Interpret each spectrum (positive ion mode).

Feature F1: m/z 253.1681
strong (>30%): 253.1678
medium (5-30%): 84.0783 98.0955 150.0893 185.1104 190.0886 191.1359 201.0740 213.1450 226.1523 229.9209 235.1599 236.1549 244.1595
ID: Fragments with one fitting formula: 98.0955 C6H12N+. tR 3.8 min.

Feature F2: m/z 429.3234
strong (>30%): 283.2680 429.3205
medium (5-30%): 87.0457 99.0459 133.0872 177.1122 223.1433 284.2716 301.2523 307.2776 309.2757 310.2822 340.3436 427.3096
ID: Ion formula probably C24H45O6+. This scan alone may not settle the call. tR 7.5 min.

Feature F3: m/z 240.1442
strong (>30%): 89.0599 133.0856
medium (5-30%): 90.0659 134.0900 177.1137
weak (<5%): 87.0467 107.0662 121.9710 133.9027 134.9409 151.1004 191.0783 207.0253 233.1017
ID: Ion formula probably C9H22NO6+. This spectrum alone may not be enough to confirm it. Estimated probability 0.68. tR 1.6 min.
Fragment ions: 89.0599 C4H9O2+ (C5H13NO4 lost)
Possible structures for C9H18O6 [M+NH4]+ (probability): 2-[2-[2-(2-hydroxyethoxy)ethoxy]ethoxy]ethyl formate, O=COCCOCCOCCOCCO 0.46; something else 0.54

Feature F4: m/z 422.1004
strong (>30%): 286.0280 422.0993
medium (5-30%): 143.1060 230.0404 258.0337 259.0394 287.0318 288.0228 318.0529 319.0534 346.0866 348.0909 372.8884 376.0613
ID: Ion formula probably C20H21ClNO7+. This scan alone may not settle the call. tR 4.5 min.

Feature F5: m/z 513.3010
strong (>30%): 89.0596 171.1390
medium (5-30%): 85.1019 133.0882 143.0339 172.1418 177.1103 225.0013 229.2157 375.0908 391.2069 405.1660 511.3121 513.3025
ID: Fragments with one fitting formula: 89.0596 C4H9O2+, 85.1019 C6H13+. tR 5.0 min.

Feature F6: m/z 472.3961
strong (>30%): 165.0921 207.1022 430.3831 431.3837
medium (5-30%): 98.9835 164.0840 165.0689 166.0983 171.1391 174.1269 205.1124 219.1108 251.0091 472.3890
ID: Losses from the precursor: C2H2O to 430.3831. Fragments with one fitting formula: 174.1269 C12H16N+. tR 10.0 min.

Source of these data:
Source: Homo sapiens
Instrument: maXis
Study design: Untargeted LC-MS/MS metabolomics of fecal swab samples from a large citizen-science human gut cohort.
Material: feces
Extract: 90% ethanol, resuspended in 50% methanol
Clinical group: unhealthy (not otherwise specified)
Title: AmericanGut3K dataset
MassIVE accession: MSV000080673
